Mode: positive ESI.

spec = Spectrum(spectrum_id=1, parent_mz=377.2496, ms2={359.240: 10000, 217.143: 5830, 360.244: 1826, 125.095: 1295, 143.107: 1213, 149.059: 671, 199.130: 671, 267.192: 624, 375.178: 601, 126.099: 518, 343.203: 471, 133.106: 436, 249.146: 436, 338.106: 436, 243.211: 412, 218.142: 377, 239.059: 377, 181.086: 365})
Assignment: Tentative composition C19H37O7+. Elutes at 3.9 min.

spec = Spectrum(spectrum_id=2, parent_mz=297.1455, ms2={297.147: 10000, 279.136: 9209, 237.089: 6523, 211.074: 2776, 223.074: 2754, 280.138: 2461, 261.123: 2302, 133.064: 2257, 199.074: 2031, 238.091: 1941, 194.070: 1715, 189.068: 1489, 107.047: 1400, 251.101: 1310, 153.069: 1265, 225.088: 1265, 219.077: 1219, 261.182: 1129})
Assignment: Tentative composition C19H21O3+. A better scan would help confirm this. Elutes at 3.3 min.

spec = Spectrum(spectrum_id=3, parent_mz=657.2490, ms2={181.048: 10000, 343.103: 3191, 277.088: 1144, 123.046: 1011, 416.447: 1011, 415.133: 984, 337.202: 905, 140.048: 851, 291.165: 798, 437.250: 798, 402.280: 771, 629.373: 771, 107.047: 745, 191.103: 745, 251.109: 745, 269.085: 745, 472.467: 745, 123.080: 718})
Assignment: Tentative composition C34H41O13+. A better scan would help confirm this. Elutes at 3.7 min.

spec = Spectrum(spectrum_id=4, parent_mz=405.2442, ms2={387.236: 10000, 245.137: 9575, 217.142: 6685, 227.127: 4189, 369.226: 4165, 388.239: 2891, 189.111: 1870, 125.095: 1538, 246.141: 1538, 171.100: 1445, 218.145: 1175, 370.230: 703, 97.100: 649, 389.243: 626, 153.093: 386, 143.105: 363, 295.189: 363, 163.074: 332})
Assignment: Tentative composition C20H37O8+. Elutes at 4.1 min.

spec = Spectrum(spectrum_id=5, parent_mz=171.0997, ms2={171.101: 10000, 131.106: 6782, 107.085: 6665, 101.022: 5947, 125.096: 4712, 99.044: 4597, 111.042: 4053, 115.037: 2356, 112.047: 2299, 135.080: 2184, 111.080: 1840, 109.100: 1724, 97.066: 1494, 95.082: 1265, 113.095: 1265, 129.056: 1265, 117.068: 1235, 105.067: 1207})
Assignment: Tentative composition C9H15O3+. A better scan would help confirm this. Elutes at 4.0 min.

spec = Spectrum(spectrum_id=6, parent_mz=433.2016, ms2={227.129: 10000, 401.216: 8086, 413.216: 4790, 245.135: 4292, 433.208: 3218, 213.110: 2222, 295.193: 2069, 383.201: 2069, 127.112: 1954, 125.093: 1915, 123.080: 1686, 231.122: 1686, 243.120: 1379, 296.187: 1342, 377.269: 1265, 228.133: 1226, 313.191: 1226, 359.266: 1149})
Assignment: Tentative composition C20H33O10+. A better scan would help confirm this. Elutes at 4.0 min.

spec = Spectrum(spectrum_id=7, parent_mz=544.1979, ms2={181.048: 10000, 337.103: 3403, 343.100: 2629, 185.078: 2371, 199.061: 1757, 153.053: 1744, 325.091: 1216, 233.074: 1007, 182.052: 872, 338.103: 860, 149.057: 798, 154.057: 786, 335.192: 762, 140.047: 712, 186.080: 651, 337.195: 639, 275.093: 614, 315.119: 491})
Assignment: Fragments: 343.100 C15H19O9+, 181.048 C9H9O4+. [M+NH4]+ of C24H30O13; a weak lead is COc1cc(C(=O)OCC2OC(Oc3cc(OC)c(OC)c(OC)c3)C(O)C(O)C2O)cc(OC)c1O or something close to it. Elutes at 3.2 min.
Possible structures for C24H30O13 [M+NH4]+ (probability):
COc1cc(C(=O)OCC2OC(Oc3cc(OC)c(OC)c(OC)c3)C(O)C(O)C2O)cc(OC)c1O: 20%
COc1cc(C(=O)OCC2OC(Oc3c(OC)cc(CO)cc3OC)C(O)C(O)C2O)cc(OC)c1O (in silico): 6%
not listed: 74%

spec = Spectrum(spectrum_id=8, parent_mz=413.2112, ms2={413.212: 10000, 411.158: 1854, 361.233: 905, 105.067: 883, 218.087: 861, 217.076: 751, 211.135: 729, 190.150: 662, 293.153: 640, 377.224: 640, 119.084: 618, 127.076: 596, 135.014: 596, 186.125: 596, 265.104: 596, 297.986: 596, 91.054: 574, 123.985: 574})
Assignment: Tentative composition C19H34NaO8+. Another ion of the same compound would help confirm this. Elutes at 3.9 min.

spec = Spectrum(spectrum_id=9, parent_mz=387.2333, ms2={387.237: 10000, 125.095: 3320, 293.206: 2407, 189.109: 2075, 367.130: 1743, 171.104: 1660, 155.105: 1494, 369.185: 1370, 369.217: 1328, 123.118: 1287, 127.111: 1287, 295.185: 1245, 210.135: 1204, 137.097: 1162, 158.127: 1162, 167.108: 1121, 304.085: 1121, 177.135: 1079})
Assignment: Tentative composition C20H35O7+. Another ion of the same compound would help confirm this. Elutes at 4.1 min.

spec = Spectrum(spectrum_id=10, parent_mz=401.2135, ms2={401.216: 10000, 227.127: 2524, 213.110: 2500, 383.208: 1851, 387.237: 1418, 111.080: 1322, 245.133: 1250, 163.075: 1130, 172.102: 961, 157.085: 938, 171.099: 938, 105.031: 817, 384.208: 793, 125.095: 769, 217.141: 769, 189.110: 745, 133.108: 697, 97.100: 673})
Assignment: [M+H]+ of C20H32O8; a weak lead is (AA-BD)2 cylic, O=C1CCCCC(=O)OCCCCOC(=O)CCCCC(=O)OCCCCO1 or something close to it. A better scan would help confirm this. Elutes at 4.1 min.
Possible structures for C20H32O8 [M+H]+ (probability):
(AA-BD)2 cylic, O=C1CCCCC(=O)OCCCCOC(=O)CCCCC(=O)OCCCCO1: 19%
1,4,13,16-tetraoxacyclotetracosane-5,12,17,24-tetrone, O=C1CCCCCCC(=O)OCCOC(=O)CCCCCCC(=O)OCCO1: 8%
not listed: 73%

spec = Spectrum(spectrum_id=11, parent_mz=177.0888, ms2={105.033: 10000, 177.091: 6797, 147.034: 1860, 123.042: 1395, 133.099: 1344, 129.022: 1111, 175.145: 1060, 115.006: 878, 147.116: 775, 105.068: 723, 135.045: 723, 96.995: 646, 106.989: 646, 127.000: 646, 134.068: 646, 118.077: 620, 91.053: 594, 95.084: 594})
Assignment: Composition C11H13O2+; not identified further. A better scan would help confirm this. Elutes at 3.8 min.

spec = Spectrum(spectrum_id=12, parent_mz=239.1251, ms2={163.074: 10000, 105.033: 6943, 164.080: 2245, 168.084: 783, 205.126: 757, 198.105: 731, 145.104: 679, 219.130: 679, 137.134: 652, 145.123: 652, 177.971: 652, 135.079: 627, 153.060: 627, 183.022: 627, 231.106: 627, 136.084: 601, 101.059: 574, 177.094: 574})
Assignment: C13H19O4+; most likely C13H18O4 as [M+H]+. No structure assigned. Likely class: Benzene and substituted derivatives. A better scan would help confirm this. Elutes at 3.9 min.
Possible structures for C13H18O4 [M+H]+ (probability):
1-(2-hydroxypropoxy)propan-2-yl benzoate, CC(O)COCC(C)OC(=O)c1ccccc1: 16%
1-(1-hydroxypropan-2-yloxy)propan-2-yl benzoate, CC(CO)OCC(C)OC(=O)c1ccccc1: 7%
2-(2-hydroxypropoxy)propyl benzoate, CC(O)COC(C)COC(=O)c1ccccc1: 7%
3-(3-hydroxypropoxy)propyl benzoate, O=C(OCCCOCCCO)c1ccccc1: 5%
2-(1-hydroxypropan-2-yloxy)propyl benzoate, CC(CO)OC(C)COC(=O)c1ccccc1: 4%
not listed: 61%

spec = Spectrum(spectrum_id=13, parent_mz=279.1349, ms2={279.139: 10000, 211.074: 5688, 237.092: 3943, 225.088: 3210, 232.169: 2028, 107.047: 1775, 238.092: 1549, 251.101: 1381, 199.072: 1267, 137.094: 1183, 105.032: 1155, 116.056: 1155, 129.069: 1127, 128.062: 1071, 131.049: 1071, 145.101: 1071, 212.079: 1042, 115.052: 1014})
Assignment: Tentative composition C19H19O2+. Possibly formed in the source. Elutes at 3.4 min.

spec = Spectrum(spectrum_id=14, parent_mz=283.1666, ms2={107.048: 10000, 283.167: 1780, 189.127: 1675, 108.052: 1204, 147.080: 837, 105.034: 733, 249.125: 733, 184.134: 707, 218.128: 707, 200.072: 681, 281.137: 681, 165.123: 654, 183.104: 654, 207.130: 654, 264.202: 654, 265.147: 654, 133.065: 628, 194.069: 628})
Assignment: Composition C19H23O2+; not identified further. A better scan would help confirm this. Elutes at 3.6 min.

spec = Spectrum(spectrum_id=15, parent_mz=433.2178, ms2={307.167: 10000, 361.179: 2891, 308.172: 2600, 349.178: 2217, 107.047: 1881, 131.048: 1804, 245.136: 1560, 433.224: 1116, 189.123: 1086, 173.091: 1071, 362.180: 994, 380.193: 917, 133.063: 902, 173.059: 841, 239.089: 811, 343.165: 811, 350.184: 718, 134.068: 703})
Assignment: C24H33O7+; most likely C24H32O7 as [M+H]+. No structure assigned. A better scan would help confirm this. Elutes at 3.6 min.

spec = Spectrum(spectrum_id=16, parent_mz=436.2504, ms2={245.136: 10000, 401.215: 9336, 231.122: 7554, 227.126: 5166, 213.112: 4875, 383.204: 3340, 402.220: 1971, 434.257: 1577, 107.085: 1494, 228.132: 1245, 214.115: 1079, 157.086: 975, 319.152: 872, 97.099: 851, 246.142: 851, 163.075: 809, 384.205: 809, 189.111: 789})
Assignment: Tentative composition C20H38NO9+. Elutes at 4.0 min.

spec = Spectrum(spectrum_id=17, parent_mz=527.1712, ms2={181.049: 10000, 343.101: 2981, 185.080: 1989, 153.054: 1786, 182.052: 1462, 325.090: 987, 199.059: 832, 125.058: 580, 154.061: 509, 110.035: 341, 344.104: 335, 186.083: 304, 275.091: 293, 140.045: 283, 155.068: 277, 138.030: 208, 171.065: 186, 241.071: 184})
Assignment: Main product ions: 343.101 C15H19O9+, 185.080 C9H13O4+, 181.049 C9H9O4+, 153.054 C8H9O3+. [M+H]+ of C24H30O13; a weak lead is COc1cc(C(=O)OCC2OC(Oc3cc(OC)c(OC)c(OC)c3)C(O)C(O)C2O)cc(OC)c1O or something close to it. Likely class: Tannins. Elutes at 3.2 min.
Possible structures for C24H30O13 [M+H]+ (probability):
COc1cc(C(=O)OCC2OC(Oc3cc(OC)c(OC)c(OC)c3)C(O)C(O)C2O)cc(OC)c1O: 12%
COc1cc(OC)c(OC2OC(COC(=O)c3cc(OC)c(O)c(OC)c3)C(O)C(O)C2O)c(OC)c1 (in silico): 4%
not listed: 84%

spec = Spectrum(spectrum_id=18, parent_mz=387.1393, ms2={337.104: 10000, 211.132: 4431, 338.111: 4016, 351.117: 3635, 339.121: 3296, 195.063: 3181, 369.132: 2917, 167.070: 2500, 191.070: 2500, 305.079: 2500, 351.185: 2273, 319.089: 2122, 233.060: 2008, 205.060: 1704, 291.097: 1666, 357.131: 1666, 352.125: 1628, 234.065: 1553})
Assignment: Tentative composition C21H23O7+. A better scan would help confirm this. Elutes at 3.6 min.
Possible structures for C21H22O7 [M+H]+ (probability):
COc1cc(C2Oc3c(OC)cc(C=CC=O)cc3C2CO)cc(OC)c1O: 25%
not listed: 75%

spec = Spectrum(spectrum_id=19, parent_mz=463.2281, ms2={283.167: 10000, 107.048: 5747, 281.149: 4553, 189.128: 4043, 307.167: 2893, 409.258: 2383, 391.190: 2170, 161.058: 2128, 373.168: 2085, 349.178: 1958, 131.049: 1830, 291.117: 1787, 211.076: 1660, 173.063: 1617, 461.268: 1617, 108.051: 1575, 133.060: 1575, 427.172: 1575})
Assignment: C25H35O8+; most likely C25H34O8 as [M+H]+. No structure assigned. A better scan would help confirm this. Elutes at 3.6 min.

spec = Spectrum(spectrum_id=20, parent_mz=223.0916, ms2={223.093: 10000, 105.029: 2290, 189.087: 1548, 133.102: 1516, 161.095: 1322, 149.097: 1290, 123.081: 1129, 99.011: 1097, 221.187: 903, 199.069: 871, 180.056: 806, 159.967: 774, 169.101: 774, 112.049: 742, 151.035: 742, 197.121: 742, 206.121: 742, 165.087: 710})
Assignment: Tentative composition C10H16NaO4+. Another ion of the same compound would help confirm this. Elutes at 3.4 min.

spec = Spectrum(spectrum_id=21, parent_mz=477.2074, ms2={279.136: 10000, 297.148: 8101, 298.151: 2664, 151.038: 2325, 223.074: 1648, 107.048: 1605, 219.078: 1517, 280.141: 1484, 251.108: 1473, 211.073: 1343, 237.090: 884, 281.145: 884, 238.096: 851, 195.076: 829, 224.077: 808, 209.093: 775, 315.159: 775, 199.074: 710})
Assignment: Tentative composition C25H33O9+. A better scan would help confirm this. Elutes at 3.3 min.

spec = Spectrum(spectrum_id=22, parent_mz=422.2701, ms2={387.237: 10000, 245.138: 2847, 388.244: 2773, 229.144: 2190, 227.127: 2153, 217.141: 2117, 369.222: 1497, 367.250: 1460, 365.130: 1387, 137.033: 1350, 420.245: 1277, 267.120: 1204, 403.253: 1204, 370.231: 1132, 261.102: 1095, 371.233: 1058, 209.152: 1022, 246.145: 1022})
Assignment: Tentative composition C21H38F2NO5+. Elutes at 4.1 min.

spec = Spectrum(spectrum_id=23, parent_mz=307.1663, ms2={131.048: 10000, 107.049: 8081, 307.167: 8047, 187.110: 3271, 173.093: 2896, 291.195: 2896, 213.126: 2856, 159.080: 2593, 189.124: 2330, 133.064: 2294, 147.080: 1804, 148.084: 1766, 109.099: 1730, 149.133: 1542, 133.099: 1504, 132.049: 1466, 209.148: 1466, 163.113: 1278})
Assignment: Composition C21H23O2+; not identified further. A better scan would help confirm this. Elutes at 3.5 min.

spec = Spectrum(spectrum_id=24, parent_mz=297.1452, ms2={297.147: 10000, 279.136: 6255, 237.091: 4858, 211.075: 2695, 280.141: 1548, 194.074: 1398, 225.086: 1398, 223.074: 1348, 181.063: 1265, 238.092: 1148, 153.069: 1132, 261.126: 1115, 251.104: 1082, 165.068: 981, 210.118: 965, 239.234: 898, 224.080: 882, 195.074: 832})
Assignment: Tentative composition C19H21O3+. A better scan would help confirm this. Elutes at 3.8 min.

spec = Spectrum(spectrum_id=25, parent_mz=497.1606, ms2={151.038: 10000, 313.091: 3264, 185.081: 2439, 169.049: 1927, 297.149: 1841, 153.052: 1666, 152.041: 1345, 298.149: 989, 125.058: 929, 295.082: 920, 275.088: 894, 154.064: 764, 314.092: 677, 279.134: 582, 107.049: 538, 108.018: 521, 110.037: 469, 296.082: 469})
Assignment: [M+H]+ of C23H28O12; a weak lead is COc1cc(C(=O)OCC2OC(Oc3cc(OC)c(OC)c(OC)c3)C(O)C(O)C2O)ccc1O or something close to it. Elutes at 3.3 min.
Possible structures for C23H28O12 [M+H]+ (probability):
COc1cc(C(=O)OCC2OC(Oc3cc(OC)c(OC)c(OC)c3)C(O)C(O)C2O)ccc1O: 35%
not listed: 65%

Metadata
Sample origin: Homo sapiens
Acquired on: maXis
Preparation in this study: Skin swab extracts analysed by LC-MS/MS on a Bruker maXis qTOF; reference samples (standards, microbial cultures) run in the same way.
Sample: material: skin swab
Dataset: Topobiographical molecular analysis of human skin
